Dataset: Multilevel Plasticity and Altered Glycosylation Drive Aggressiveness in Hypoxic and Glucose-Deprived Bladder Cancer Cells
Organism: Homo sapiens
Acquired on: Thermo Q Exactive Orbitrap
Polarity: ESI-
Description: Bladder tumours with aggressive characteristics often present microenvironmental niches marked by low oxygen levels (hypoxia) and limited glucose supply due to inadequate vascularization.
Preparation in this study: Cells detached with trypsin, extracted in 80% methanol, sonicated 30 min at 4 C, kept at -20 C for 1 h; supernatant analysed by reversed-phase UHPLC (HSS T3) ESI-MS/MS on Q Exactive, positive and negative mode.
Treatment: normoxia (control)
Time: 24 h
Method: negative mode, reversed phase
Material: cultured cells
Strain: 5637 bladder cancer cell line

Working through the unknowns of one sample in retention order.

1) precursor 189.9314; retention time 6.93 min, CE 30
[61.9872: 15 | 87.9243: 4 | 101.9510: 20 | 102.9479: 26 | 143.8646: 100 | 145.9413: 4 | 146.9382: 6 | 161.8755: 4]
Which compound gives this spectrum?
Reads as inorganic or metal-containing ion. Estimated probability 0.80. The spectrum may be mixed.

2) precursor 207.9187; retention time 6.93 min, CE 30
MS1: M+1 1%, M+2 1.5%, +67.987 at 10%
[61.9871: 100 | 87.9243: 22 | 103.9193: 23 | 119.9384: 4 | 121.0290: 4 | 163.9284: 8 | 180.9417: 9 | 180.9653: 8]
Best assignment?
Reads as inorganic or metal-containing ion. Estimated probability 0.80.

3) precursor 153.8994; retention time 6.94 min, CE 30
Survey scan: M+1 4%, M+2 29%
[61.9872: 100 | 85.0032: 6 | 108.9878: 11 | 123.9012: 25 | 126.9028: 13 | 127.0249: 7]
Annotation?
Reads as inorganic or metal-containing ion. Estimated probability 0.80.

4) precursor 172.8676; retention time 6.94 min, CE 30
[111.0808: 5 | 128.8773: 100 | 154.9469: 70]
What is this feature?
Reads as inorganic or metal-containing ion. Estimated probability 0.80. The spectrum may be mixed.

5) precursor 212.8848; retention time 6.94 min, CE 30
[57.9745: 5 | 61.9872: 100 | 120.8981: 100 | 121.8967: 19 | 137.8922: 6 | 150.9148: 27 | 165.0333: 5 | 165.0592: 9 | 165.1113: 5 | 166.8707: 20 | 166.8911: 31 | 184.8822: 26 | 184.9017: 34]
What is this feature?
Reads as inorganic or metal-containing ion. Estimated probability 0.80.

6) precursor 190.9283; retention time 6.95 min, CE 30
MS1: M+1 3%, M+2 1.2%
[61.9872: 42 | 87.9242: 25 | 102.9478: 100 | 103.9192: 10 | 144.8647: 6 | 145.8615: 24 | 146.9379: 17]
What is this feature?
Reads as inorganic or metal-containing ion. Estimated probability 0.80.

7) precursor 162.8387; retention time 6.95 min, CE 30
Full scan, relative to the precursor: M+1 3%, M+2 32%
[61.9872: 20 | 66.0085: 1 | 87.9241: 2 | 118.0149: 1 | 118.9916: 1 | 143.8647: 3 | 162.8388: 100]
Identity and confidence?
Reads as inorganic or metal-containing ion. Estimated probability 0.80.

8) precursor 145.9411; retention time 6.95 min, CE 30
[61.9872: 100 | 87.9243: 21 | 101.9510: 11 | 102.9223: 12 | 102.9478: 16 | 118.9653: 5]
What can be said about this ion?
Reads as inorganic or metal-containing ion. Estimated probability 0.80. The spectrum may be mixed.

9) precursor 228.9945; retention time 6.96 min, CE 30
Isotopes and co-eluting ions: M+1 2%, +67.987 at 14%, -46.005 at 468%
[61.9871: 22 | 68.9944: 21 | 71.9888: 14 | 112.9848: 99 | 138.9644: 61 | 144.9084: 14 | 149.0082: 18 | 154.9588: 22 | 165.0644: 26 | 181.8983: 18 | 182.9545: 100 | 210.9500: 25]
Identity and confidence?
Reads as inorganic or metal-containing ion. Estimated probability 0.80.

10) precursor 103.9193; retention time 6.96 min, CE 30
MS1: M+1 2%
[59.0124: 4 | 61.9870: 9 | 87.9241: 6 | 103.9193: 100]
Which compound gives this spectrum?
Reads as inorganic or metal-containing ion. A better scan would help confirm this. Estimated probability 0.78.

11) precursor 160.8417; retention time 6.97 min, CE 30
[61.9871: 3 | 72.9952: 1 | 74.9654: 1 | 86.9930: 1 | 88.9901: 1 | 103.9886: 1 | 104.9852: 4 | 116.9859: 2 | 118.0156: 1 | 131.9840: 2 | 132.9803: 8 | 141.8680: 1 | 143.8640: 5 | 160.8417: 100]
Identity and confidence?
Reads as inorganic or metal-containing ion. Estimated probability 0.80.

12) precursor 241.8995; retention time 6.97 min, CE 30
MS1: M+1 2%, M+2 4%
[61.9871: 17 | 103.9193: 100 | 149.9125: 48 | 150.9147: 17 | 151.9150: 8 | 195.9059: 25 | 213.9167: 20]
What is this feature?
Reads as inorganic or metal-containing ion. Estimated probability 0.80.

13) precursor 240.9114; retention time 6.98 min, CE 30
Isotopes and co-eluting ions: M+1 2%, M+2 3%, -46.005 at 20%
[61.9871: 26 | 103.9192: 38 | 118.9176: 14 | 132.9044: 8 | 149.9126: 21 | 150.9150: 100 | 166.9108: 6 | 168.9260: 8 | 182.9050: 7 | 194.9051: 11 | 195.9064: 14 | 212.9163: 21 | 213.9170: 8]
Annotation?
Reads as inorganic or metal-containing ion. Estimated probability 0.80.

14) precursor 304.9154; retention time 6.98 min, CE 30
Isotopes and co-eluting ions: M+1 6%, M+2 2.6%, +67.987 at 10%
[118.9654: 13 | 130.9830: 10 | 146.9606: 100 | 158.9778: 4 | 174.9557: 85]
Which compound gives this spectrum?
Reads as inorganic or metal-containing ion. Estimated probability 0.80.

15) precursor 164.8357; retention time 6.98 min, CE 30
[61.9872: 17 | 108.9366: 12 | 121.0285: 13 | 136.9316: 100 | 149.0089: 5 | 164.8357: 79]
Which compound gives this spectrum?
Reads as inorganic or metal-containing ion. Estimated probability 0.80. The spectrum may be mixed.

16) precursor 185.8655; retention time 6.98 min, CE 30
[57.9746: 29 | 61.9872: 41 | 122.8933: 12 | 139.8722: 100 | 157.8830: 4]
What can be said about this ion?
Reads as inorganic or metal-containing ion. Estimated probability 0.80.
